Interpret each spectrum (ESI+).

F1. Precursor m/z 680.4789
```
1) 439.1992 = 10 C26H32O4P+
2) 495.2126 = 12
3) 495.2670 = 75 C30H40O4P+
4) 496.2654 = 49
5) 551.3284 = 100 C34H48O4P+
6) 552.3247 = 47 C33H47NO4P+
7) 607.3004 = 6
8) 607.3877 = 62 C38H56O4P+ loss of C4H11N
9) 608.4015 = 27
10) 609.3759 = 7
11) 609.4052 = 7
12) 663.4546 = 49 C42H64O4P+ loss of NH3
13) 664.4600 = 28
14) 665.4694 = 7
```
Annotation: Ion formula probably C42H67NO4P+. Class: Organic phosphoric acids and derivatives. Estimated probability 0.86. Observed at 11.8 min.

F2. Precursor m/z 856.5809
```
1) 146.9794 = 5
2) 184.0730 = 100
3) 207.9980 = 34
4) 283.0185 = 28
5) 575.5144 = 5
6) 671.4849 = 7
7) 671.5221 = 5
8) 672.5001 = 5
9) 673.5110 = 18
10) 674.5225 = 6
11) 797.5060 = 13 C47H74O8P+ loss of C3H9N
12) 798.5146 = 11
13) 854.5276 = 5
14) 856.5827 = 18 precursor
```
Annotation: C50H83NO8P+; most likely C50H82NO8P as [M+H]+. No structure assigned. Class: Glycerophospholipids. Estimated probability 0.76. Observed at 13.2 min.

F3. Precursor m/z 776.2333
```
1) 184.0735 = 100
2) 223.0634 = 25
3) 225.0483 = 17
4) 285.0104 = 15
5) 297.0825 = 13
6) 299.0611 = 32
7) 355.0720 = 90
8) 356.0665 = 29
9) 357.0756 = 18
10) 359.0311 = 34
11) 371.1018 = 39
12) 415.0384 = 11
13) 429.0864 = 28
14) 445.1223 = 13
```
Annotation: Reads as siloxane background ion. Estimated probability 0.95. Observed at 10.2 min.

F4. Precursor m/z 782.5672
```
1) 95.0811 = 5
2) 146.9815 = 47
3) 184.0718 = 100
4) 186.9883 = 5
5) 369.3210 = 6
6) 467.2442 = 7
7) 599.4712 = 7
8) 599.5103 = 14
9) 720.5287 = 5 C42H75NO6P+ loss of C2H6O2
10) 723.4341 = 5
11) 723.5104 = 11
12) 724.4677 = 5
13) 780.5571 = 4
14) 782.5720 = 14 precursor
```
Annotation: A weak lead: PC 36:4, C44H80NO8P, [M+H]+. Estimated probability 0.68. Observed at 12.2 min.

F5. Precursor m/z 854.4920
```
1) 146.9820 = 12 C2H5NaO4P+
2) 184.0736 = 75
3) 207.9978 = 100 C3H8NNaO6P+
4) 283.0179 = 20 C6H13NaO9P+
5) 385.2668 = 14
6) 575.4946 = 11
7) 647.4951 = 6
8) 669.4780 = 8
9) 671.4962 = 16
10) 672.5008 = 14
11) 673.5161 = 25
12) 674.5061 = 8
13) 797.5085 = 18
14) 854.5025 = 6
```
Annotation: Likely the lipid PS 40:8 (C46H74NO10P, [M+Na]+). This scan alone may not settle the call. Estimated probability 0.70. Observed at 13.2 min.

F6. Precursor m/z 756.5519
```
1) 146.9824 = 22
2) 184.0729 = 100
3) 185.0805 = 4 C9H13O4+
4) 207.0888 = 3
5) 239.0938 = 3
6) 383.3157 = 4
7) 573.4850 = 13 C37H65O4+
8) 574.4865 = 5
9) 697.4824 = 4 C39H70O8P+ loss of C3H9N
10) 698.4766 = 5 C38H69NO8P+ loss of C4H10
11) 698.5143 = 5 C39H73NO7P+ loss of C3H6O
12) 756.5446 = 12 precursor
```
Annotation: C42H79NO8P+; most likely C42H78NO8P as [M+H]+. No structure assigned. Class: Glycerophospholipids. Estimated probability 0.92. Observed at 11.2 min.

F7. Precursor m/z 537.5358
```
1) 235.1366 = 3
2) 281.2961 = 10 C18H37N2+
3) 282.2377 = 5
4) 282.2784 = 100 C18H36NO+
5) 283.2792 = 19
6) 299.2907 = 4
7) 300.3144 = 4
8) 426.7820 = 3
```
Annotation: Tentatively N-[2-(hexadecanoylamino)ethyl]hexadecanamide, CCCCCCCCCCCCCCCC(=O)NCCNC(=O)CCCCCCCCCCCCCCC or a related isomer (C34H68N2O2, [M+H]+). Class: Fatty Acyls. Estimated probability 0.66. Observed at 10.1 min.
Possible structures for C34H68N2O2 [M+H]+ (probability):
- N-[2-(hexadecanoylamino)ethyl]hexadecanamide, CCCCCCCCCCCCCCCC(=O)NCCNC(=O)CCCCCCCCCCCCCCC 0.66
- something else 0.34

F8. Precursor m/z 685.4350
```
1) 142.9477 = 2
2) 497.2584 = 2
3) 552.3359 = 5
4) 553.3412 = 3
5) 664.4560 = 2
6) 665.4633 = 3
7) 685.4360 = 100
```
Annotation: Likely Tris(2,4-di-tert-butylphenyl)phosphate, CC(C)(C)c1ccc(OP(=O)(Oc2ccc(C(C)(C)C)cc2C(C)(C)C)Oc2ccc(C(C)(C)C)cc2C(C)(C)C)c(C(C)(C)C)c1 (C42H63O4P, [M+Na]+). Class: Organic phosphoric acids and derivatives. This ion alone may not settle the call. Estimated probability 0.75. Observed at 11.7 min.

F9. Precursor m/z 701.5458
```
1) 184.0731 = 16
2) 315.1919 = 51 C18H28NaO3+
3) 316.1971 = 9
4) 333.2024 = 100
5) 334.2087 = 19
6) 683.5293 = 4
7) 701.5452 = 74 precursor
```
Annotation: C45H74NaO4+; most likely C45H74O4 as [M+Na]+. No structure assigned. This scan alone may not settle the call. Estimated probability 0.72. Observed at 12.4 min.

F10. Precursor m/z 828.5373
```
1) 107.0482 = 5 C7H7O+
2) 109.1004 = 6 C8H13+
3) 146.9735 = 6
4) 157.1008 = 5 C12H13+
5) 184.0723 = 100
6) 185.0771 = 9
7) 216.1761 = 5
8) 361.2729 = 10 C23H37O3+
9) 383.3248 = 5
10) 647.4901 = 11
11) 649.5186 = 6
12) 825.5034 = 5
13) 825.5765 = 6
14) 828.5427 = 8 precursor
```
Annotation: Ion formula probably C44H79NO11P+. Class: Glycerophospholipids. Estimated probability 0.56. Observed at 10.3 min.

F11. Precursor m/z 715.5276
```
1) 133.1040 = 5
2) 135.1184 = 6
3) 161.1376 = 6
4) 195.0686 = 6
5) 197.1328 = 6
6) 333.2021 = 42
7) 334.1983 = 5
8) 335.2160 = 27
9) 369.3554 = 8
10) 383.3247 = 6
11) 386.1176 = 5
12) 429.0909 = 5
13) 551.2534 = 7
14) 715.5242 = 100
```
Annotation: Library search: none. Candidate ion formulas, none certain: C39H75N2O7S+, score 0.09. Observed at 11.7 min.

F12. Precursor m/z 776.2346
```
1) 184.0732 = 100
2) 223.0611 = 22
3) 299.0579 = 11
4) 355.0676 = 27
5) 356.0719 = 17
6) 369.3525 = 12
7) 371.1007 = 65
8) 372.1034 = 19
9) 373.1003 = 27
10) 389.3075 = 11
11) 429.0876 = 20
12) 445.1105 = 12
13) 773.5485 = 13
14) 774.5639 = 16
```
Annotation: Reads as siloxane background ion. This scan alone may not settle the call. Estimated probability 0.93. Observed at 10.2 min.

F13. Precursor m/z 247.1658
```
1) 83.0594 = 4
2) 107.0590 = 24 C6H7N2+
3) 124.0872 = 100 C6H10N3+
4) 125.0845 = 7
5) 148.0848 = 33
6) 149.0853 = 4
7) 165.1127 = 6 C8H13N4+ loss of C4H6N2
8) 166.1191 = 4
9) 190.0878 = 4
10) 230.8930 = 6
```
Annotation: Ion formula probably C12H19N6+. Estimated probability 0.74. Observed at 13.3 min.

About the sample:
Organism or sample type: Mus musculus
Mass spectrometer: maXis
Study design: Blood samples from antibiotic-treated mice were profiled by mass spectrometry.
This injection: method: maXis qTOF; material: blood
Title: Antibiotic Mice blood 2.11.19
Accession: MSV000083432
